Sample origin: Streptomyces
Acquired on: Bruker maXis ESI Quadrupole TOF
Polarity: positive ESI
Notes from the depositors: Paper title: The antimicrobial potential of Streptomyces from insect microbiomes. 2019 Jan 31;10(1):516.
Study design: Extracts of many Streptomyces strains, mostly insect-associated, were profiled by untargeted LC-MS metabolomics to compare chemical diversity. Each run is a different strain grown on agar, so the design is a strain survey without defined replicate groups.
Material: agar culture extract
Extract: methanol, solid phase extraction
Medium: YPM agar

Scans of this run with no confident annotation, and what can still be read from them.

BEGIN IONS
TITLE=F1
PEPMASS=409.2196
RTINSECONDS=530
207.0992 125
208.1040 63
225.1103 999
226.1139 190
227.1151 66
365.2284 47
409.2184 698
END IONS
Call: [M+Na]+ of C20H34O7; probably CC(O)CC1CCC(C(C)C(=O)OC(C)CC2CCC(C(C)C(=O)O)O2)O1 or a near isomer. Class: Carboxylic acids and derivatives.
Assigned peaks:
- m/z 409.2184 precursor
- m/z 365.2284 C19H34NaO5+ loss of CO2
- m/z 207.0992 C10H16NaO3+
Ranked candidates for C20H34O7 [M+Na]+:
- CC(O)CC1CCC(C(C)C(=O)OC(C)CC2CCC(C(C)C(=O)O)O2)O1: 0.43
- not listed: 0.57

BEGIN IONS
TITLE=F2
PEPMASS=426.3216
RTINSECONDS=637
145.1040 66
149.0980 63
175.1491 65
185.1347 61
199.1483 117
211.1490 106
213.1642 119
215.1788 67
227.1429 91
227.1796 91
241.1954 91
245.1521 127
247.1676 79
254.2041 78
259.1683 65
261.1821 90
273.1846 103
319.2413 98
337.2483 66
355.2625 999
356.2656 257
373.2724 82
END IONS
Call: [M+NH4]+ of C24H40O5: cholic acid, CC(CCC(=O)O)C1CCC2C3C(O)CC4CC(O)CCC4(C)C3CC(O)C12C, or an isomer much like it. Class: Steroids and steroid derivatives. This scan alone may not settle the call.
Assigned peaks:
- m/z 373.2724 C24H37O3+ loss of 2 H2O + NH3
- m/z 355.2625 C24H35O2+ loss of H9NO3
- m/z 227.1796 C17H23+
- m/z 227.1429 C16H19O+
- m/z 215.1788 C16H23+
- m/z 213.1642 C16H21+
- m/z 211.1490 C16H19+
- m/z 199.1483 C15H19+
- m/z 185.1347 C14H17+
- m/z 175.1491 C13H19+
- m/z 149.0980 C10H13O+
Ranked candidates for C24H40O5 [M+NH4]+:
- cholic acid, CC(CCC(=O)O)C1CCC2C3C(O)CC4CC(O)CCC4(C)C3CC(O)C12C: 0.38
- CC(CCC(=O)O)C1C(O)CC2C3C(O)CC4CCCCC4(C)C3CC(O)C21C: 0.05
- CC(CCC(=O)O)C1CC(O)C2C3CCC4CC(O)CCC4(C)C3C(O)CC12C: 0.05
- avicholic acid, CC(CCC(=O)O)C1C(O)CC2C3C(O)CC4CC(O)CCC4(C)C3CCC21C: 0.04
- CC(CCC(=O)O)C1CCC2C3C(O)CC4CC(O)CCC4(C)C3C(O)CC12C: 0.03
- not listed: 0.45

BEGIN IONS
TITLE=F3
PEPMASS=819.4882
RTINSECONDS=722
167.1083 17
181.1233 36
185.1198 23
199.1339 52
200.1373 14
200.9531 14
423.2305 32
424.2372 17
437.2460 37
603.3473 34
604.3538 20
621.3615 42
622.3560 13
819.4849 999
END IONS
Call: Best ion formula, uncertain: C43H72NaO13+.
Assigned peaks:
- m/z 819.4849 precursor
- m/z 603.3473 C32H52NaO9+
- m/z 200.9531 C2HO11+
- m/z 199.1339 C11H19O3+
- m/z 185.1198 C10H17O3+
- m/z 181.1233 C11H17O2+
- m/z 167.1083 C10H15O2+
Ranked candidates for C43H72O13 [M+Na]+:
- CCC(O)CC1CCC(C(C)C(=O)OC(C)CC2CCC(C(C)C(=O)OC(CC)CC3CCC(C(C)C(=O)OC(CC)CC4CCC(C(C)C(=O)O)O4)O3)O2)O1 (in silico): 0.05
- CCC(O)CC1CCC(C(C)C(=O)OC(C)CC2CCC(C(C)C(=O)OC(CC)CC3CCC(C(C)C(=O)OC(C)CC4CCC(C(C)C(=O)OC)O4)O3)O2)O1 (in silico): 0.05
- CCC(O)CC1CCC(C(C)C(=O)OC(CC)CC2CCC(C(C)C(=O)OC(C)CC3CCC(C(C)C(=O)OC(CC)CC4CCC(C(C)C(=O)O)O4)O3)O2)O1: 0.03
- not listed: 0.87

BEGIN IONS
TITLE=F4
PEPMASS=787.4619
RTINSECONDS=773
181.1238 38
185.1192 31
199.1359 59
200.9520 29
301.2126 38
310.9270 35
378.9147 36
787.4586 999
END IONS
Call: Best ion formula, uncertain: C42H68NaO12+. This scan alone may not settle the call.
Assigned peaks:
- m/z 787.4586 precursor
- m/z 301.2126 C18H30NaO2+
- m/z 200.9520 C2HO11+
- m/z 185.1192 C10H17O3+
- m/z 181.1238 C11H17O2+

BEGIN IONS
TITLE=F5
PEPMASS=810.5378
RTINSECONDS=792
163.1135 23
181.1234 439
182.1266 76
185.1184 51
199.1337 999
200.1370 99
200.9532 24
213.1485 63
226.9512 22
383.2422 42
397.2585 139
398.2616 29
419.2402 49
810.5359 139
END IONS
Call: Tentatively CCC1CC2CCC(O2)C(C)C(=O)OC(C)CC2CCC(O2)C(C)C(=O)OC(C(C)C)CC2CCC(O2)C(C)C(=O)OC(CC)CC2CCC(O2)C(C)C(=O)O1 or a related isomer (C44H72O12, [M+NH4]+).
Assigned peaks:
- m/z 810.5359 precursor
- m/z 213.1485 C12H21O3+
- m/z 199.1337 C11H19O3+
- m/z 185.1184 C10H17O3+
- m/z 181.1234 C11H17O2+
Ranked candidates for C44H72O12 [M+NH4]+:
- CCC1CC2CCC(O2)C(C)C(=O)OC(C)CC2CCC(O2)C(C)C(=O)OC(C(C)C)CC2CCC(O2)C(C)C(=O)OC(CC)CC2CCC(O2)C(C)C(=O)O1: 0.31
- Tetranactin, CCC1CC2CCC(O2)C(C)C(=O)OC(CC)CC2CCC(O2)C(C)C(=O)OC(CC)CC2CCC(O2)C(C)C(=O)OC(CC)CC2CCC(O2)C(C)C(=O)O1: 0.23
- CCC1CC2CCC(O2)C(C)C(=O)OC(C(C)C)CC2CCC(O2)C(C)C(=O)OC(CC)CC2CCC(O2)C(C)C(=O)OC(C)CC2CCC(O2)C(C)C(=O)O1: 0.11
- not listed: 0.35

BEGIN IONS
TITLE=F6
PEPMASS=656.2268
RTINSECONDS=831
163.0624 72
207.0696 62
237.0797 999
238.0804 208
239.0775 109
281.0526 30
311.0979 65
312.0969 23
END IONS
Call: Formula candidates: C31H39NNaO13+ (score 0.18, explains 100%).

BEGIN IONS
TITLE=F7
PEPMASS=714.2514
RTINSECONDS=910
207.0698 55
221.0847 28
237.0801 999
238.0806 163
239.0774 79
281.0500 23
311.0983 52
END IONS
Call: Formula candidates: C39H40NO12+ (score 0.10, explains 100%).
